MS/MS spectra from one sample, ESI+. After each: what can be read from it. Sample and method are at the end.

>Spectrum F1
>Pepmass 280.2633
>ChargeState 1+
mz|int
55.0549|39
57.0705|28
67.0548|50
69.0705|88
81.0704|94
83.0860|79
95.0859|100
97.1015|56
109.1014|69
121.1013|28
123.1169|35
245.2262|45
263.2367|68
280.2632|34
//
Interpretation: A weak lead: FA 18:2 amide, C18H33NO, [M+H]+. (p = 0.66). RT 11.2 min.
Annotated peaks: 55.0549 C4H7+; 57.0705 C4H9+; 67.0548 C5H7+; 69.0705 C5H9+; 81.0704 C6H9+; 83.0860 C6H11+; 95.0859 C7H11+; 97.1015 C7H13+; 109.1014 C8H13+; 121.1013 C9H13+; 123.1169 C9H15+; 245.2262 C18H29+ (loss of H2O + NH3); 263.2367 C18H31O+ (loss of NH3); 280.2632 C18H34NO+ precursor

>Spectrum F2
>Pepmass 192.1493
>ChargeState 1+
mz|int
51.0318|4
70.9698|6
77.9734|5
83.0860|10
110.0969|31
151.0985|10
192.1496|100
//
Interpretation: Tentative composition C11H18N3+. (p = 0.66). RT 13.6 min.
Annotated peaks: 83.0860 C6H11+; 110.0969 C7H12N+ (loss of C4H6N2); 192.1496 C11H18N3+ precursor

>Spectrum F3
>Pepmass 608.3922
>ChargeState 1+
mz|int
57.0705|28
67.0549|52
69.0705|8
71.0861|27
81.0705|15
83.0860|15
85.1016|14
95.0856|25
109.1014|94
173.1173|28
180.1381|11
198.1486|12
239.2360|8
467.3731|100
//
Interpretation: A weak lead: PE 25:1;O, C30H58NO9P, [M+H]+. (p = 0.66). RT 10.9 min.
Annotated peaks: 57.0705 C4H9+; 67.0549 C5H7+; 69.0705 C5H9+; 71.0861 C5H11+; 81.0705 C6H9+; 83.0860 C6H11+; 85.1016 C6H13+; 95.0856 C7H11+; 109.1014 C8H13+; 173.1173 C9H17O3+; 180.1381 C11H18NO+; 198.1486 C11H20NO2+; 467.3731 C28H51O5+

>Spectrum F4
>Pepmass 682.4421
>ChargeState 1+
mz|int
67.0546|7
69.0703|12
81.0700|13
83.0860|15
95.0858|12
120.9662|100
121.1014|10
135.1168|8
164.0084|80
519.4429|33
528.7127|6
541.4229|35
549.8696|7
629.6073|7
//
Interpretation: Composition C35H66NNaO8P+; not identified further. (p = 0.99). RT 12.3 min.
Annotated peaks: 67.0546 C5H7+; 69.0703 C5H9+; 81.0700 C6H9+; 83.0860 C6H11+; 95.0858 C7H11+; 121.1014 C9H13+; 135.1168 C10H15+; 164.0084 C2H8NNaO4P+; 519.4429 C33H59O4+; 541.4229 C33H58NaO4+

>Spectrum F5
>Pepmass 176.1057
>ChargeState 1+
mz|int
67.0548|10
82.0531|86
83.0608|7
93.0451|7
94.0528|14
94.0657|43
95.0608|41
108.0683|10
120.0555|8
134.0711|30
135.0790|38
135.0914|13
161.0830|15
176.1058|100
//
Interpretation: Low-mass fragments fit 161.0830 C8H9N4+, 120.0555 C6H6N3+, 94.0657 C6H8N+, 67.0548 C5H7+. RT 12.5 min.

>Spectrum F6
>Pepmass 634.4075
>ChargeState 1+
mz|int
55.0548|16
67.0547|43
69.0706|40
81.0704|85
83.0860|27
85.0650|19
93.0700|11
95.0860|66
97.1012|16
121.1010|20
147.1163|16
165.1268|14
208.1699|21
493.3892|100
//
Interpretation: Tentative composition C32H61NO9P+. RT 10.9 min.
Annotated peaks: 55.0548 C4H7+; 67.0547 C5H7+; 69.0706 C5H9+; 81.0704 C6H9+; 83.0860 C6H11+; 85.0650 C5H9O+; 93.0700 C7H9+; 95.0860 C7H11+; 97.1012 C7H13+; 121.1010 C9H13+; 147.1163 C11H15+; 208.1699 C13H22NO+; 493.3892 C30H53O5+

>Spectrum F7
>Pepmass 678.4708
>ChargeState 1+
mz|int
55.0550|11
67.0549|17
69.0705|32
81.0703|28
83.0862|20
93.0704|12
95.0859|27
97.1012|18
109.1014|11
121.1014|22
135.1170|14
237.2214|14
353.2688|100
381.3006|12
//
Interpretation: Tentative composition C35H69NO9P+. This spectrum alone may not be enough to confirm it. (p = 0.67). RT 11.9 min.
Annotated peaks: 55.0550 C4H7+; 67.0549 C5H7+; 69.0705 C5H9+; 81.0703 C6H9+; 83.0862 C6H11+; 93.0704 C7H9+; 95.0859 C7H11+; 97.1012 C7H13+; 109.1014 C8H13+; 121.1014 C9H13+; 135.1170 C10H15+; 237.2214 C16H29O+; 353.2688 C21H37O4+; 381.3006 C23H41O4+

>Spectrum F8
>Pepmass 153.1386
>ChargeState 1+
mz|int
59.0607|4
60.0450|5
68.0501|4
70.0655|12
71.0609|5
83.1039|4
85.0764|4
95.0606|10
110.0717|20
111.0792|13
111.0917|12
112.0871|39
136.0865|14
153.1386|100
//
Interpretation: Composition C9H17N2+; not identified further. Another ion of the same compound would help confirm this. RT 12.1 min.

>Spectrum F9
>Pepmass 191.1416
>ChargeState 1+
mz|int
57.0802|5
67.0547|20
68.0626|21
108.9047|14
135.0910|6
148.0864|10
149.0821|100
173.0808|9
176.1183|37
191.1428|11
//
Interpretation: Low-mass fragments fit 67.0547 C5H7+. RT 14.3 min.

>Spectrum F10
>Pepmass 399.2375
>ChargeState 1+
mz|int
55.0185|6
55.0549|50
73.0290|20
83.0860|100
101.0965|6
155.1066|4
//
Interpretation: Likely formula C21H34O7 ([M+H]+, ion C21H35O7+). (p = 0.76). RT 10.7 min.
Annotated peaks: 55.0185 C3H3O+; 55.0549 C4H7+; 73.0290 C3H5O2+; 83.0860 C6H11+; 101.0965 C6H13O+

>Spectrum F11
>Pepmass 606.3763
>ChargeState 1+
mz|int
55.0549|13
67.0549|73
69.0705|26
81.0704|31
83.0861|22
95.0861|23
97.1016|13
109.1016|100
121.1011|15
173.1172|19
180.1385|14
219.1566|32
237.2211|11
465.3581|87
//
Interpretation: Tentative composition C30H57NO9P+. RT 10.6 min.
Annotated peaks: 55.0549 C4H7+; 67.0549 C5H7+; 69.0705 C5H9+; 81.0704 C6H9+; 83.0861 C6H11+; 95.0861 C7H11+; 97.1016 C7H13+; 109.1016 C8H13+; 121.1011 C9H13+; 173.1172 C9H17O3+; 180.1385 C11H18NO+; 237.2211 C16H29O+; 465.3581 C28H49O5+

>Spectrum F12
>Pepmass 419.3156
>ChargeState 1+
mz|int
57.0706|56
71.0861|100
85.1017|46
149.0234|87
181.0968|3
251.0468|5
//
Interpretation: Low-mass fragments fit 149.0234 C8H5O3+, 85.1017 C6H13+, 71.0861 C5H11+. Commonly read as 149.0234 (phthalate), though other structures fit. RT 14.6 min.

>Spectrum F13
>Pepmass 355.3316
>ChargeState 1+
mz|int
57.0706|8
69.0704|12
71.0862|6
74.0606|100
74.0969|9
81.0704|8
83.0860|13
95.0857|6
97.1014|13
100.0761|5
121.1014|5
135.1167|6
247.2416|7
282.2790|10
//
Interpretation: Tentative composition C21H43N2O2+. (p = 0.61). RT 11.4 min.
Annotated peaks: 57.0706 C4H9+; 69.0704 C5H9+; 71.0862 C5H11+; 74.0606 C3H8NO+; 74.0969 C4H12N+; 81.0704 C6H9+; 83.0860 C6H11+; 95.0857 C7H11+; 97.1014 C7H13+; 100.0761 C5H10NO+; 121.1014 C9H13+; 135.1167 C10H15+; 282.2790 C18H36NO+ (loss of C3H7NO)

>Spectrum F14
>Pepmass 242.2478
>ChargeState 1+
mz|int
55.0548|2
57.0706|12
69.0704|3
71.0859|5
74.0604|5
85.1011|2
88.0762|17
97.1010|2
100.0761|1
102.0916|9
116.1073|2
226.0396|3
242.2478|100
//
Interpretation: Tentatively Pentadecanamide, CCCCCCCCCCCCCCC(N)=O or a related isomer (C15H31NO, [M+H]+). (p = 0.53). RT 11.1 min.
Structure candidates for C15H31NO [M+H]+, most likely first: Pentadecanamide, CCCCCCCCCCCCCCC(N)=O 0.29; other 0.71
Annotated peaks: 55.0548 C4H7+; 57.0706 C4H9+; 69.0704 C5H9+; 71.0859 C5H11+; 74.0604 C3H8NO+; 85.1011 C6H13+; 88.0762 C4H10NO+; 97.1010 C7H13+; 100.0761 C5H10NO+; 102.0916 C5H12NO+; 116.1073 C6H14NO+; 242.2478 C15H32NO+ precursor

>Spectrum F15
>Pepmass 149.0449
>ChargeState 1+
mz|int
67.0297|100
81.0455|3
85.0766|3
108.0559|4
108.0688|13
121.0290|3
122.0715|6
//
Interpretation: Low-mass fragments fit 67.0297 C3H3N2+. RT 13.4 min.

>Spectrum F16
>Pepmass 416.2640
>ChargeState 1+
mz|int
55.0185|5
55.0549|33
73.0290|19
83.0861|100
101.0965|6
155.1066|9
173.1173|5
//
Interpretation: Likely formula C21H34O7 ([M+NH4]+, ion C21H38NO7+). (p = 0.79). RT 10.7 min.
Annotated peaks: 55.0185 C3H3O+; 55.0549 C4H7+; 73.0290 C3H5O2+; 83.0861 C6H11+; 101.0965 C6H13O+; 155.1066 C9H15O2+; 173.1173 C9H17O3+

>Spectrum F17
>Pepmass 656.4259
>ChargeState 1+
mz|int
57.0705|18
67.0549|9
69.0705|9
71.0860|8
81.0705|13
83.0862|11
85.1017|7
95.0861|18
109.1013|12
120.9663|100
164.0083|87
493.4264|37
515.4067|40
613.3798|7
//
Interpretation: Composition C33H64NNaO8P+; not identified further. (p = 0.99). RT 12.2 min.
Annotated peaks: 57.0705 C4H9+; 67.0549 C5H7+; 69.0705 C5H9+; 71.0860 C5H11+; 81.0705 C6H9+; 83.0862 C6H11+; 85.1017 C6H13+; 95.0861 C7H11+; 109.1013 C8H13+; 164.0083 C2H8NNaO4P+; 493.4264 C31H57O4+; 515.4067 C31H56NaO4+

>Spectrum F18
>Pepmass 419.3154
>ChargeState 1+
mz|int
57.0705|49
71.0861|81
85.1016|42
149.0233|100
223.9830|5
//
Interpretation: Low-mass fragments fit 149.0233 C8H5O3+, 85.1016 C6H13+, 71.0861 C5H11+. Commonly read as 149.0233 (phthalate), though other structures fit. RT 12.5 min.

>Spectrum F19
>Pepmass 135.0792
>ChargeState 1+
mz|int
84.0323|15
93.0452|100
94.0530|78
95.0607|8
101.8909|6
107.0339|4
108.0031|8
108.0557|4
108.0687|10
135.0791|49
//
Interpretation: Mass differences fit HCN to 108.0687. Low-mass fragments fit 95.0607 C5H7N2+, 93.0452 C5H5N2+. RT 14.3 min.

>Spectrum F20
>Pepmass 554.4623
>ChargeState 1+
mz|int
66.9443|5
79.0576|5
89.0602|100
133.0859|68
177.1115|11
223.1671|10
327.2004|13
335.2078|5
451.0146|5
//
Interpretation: Low-mass fragments fit 133.0859 C6H13O3+, 89.0602 C4H9O2+. Commonly read as 133.0859 (polyethylene glycol unit), 89.0602 (polyethylene glycol unit), though other structures fit. RT 11.1 min.

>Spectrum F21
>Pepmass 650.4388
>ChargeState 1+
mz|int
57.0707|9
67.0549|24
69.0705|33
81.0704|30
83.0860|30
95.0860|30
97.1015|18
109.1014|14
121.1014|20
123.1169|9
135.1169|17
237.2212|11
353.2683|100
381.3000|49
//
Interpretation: Low-mass fragments fit 135.1169 C10H15+, 123.1169 C9H15+, 121.1014 C9H13+, 109.1014 C8H13+, 97.1015 C7H13+, 95.0860 C7H11+, 83.0860 C6H11+, 81.0704 C6H9+, 69.0705 C5H9+, 67.0549 C5H7+. RT 11.4 min.

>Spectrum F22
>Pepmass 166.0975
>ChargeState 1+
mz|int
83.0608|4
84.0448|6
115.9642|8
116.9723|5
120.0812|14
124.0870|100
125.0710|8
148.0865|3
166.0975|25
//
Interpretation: Likely formula C8H11N3O ([M+H]+, ion C8H12N3O+). (p = 0.84). RT 11.4 min.
Annotated peaks: 84.0448 C4H6NO+ (loss of C4H6N2); 124.0870 C6H10N3+ (loss of C2H2O); 125.0710 C6H9N2O+ (loss of C2H3N); 166.0975 C8H12N3O+ precursor

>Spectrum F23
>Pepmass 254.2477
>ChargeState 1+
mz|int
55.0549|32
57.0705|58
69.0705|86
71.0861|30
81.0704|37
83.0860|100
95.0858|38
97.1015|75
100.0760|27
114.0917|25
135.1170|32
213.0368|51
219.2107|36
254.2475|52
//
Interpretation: Likely formula C16H31NO ([M+H]+, ion C16H32NO+). Class: Fatty Acyls. (p = 0.75). RT 11.0 min.
Annotated peaks: 55.0549 C4H7+; 57.0705 C4H9+; 69.0705 C5H9+; 71.0861 C5H11+; 81.0704 C6H9+; 83.0860 C6H11+; 95.0858 C7H11+; 97.1015 C7H13+; 100.0760 C5H10NO+; 114.0917 C6H12NO+; 135.1170 C10H15+; 219.2107 C16H27+ (loss of H2O + NH3); 254.2475 C16H32NO+ precursor

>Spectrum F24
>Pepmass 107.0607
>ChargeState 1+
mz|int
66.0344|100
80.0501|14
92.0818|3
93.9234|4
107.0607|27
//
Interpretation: Tentative composition C6H7N2+. (p = 0.84). RT 12.1 min.
Annotated peaks: 66.0344 C4H4N+ (loss of C2H3N); 80.0501 C5H6N+ (loss of HCN); 107.0607 C6H7N2+ precursor

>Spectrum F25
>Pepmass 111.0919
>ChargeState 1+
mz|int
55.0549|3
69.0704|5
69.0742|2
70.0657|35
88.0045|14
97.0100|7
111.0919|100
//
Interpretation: Tentative composition C6H11N2+. (p = 0.59). RT 11.2 min.
Annotated peaks: 55.0549 C4H7+ (loss of C2H4N2); 69.0704 C5H9+ (loss of CH2N2); 70.0657 C4H8N+ (loss of C2H3N); 111.0919 C6H11N2+ precursor

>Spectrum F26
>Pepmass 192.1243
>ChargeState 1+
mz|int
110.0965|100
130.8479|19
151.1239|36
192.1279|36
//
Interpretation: Likely formula C9H13N5 ([M+H]+, ion C9H14N5+). (p = 0.88). RT 13.6 min.
Structure candidates for C9H13N5 [M+H]+, most likely first: CC1=CCC=C1N(C)c1n[nH]c(N)n1 0.11; CC1C=NN2N=CC(C(C)C)=NC2=N1 0.07; CC1=CC(N(C)c2n[nH]c(N)n2)=CC1 0.06; CC1=C(N(C)c2n[nH]c(N)n2)C=CC1 0.04; 2-(5-cyclohexyltetrazol-1-yl)acetonitrile, N#CCn1nnnc1C1CCCCC1 0.03; other 0.69
Annotated peaks: 110.0965 C7H12N+ (loss of C2H2N4)

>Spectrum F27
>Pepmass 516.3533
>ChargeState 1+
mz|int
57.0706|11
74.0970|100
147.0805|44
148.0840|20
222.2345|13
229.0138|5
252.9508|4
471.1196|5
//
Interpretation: Ranked ion formulas (unconfirmed): C27H50NO8+, score 0.64. If C27H50NO8+: main product ions: 147.0805 C10H11O+, 74.0970 C4H12N+, 57.0706 C4H9+. RT 10.6 min.

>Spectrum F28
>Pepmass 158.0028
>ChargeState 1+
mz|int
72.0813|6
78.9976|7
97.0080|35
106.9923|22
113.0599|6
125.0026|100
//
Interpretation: No confident match or formula. RT 15.5 min.

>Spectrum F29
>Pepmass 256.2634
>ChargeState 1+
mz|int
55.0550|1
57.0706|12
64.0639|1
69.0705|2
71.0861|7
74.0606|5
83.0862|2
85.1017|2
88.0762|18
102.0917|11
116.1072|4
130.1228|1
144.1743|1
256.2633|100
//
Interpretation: Likely Palmitamide, CCCCCCCCCCCCCCCC(N)=O or a close isomer (C16H33NO, [M+H]+). (p = 0.88). RT 11.2 min.
Structure candidates for C16H33NO [M+H]+, most likely first: Palmitamide, CCCCCCCCCCCCCCCC(N)=O 0.88; other 0.12
Annotated peaks: 55.0550 C4H7+; 57.0706 C4H9+; 69.0705 C5H9+; 71.0861 C5H11+; 74.0606 C3H8NO+; 83.0862 C6H11+; 85.1017 C6H13+; 88.0762 C4H10NO+; 102.0917 C5H12NO+; 116.1072 C6H14NO+; 130.1228 C7H16NO+; 144.1743 C9H22N+; 256.2633 C16H34NO+ precursor

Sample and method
Organism: Escherichia coli
Instrument: Q Exactive HF
Preparation in this study: Cells extracted with 20% or 80% methanol; LC-MS/MS on a Q Exactive HF.
Study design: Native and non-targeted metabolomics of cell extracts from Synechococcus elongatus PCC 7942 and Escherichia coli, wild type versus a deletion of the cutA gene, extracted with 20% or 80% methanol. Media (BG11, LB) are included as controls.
Sample metadata: extract: 80% methanol; genotype: cutA deletion
Data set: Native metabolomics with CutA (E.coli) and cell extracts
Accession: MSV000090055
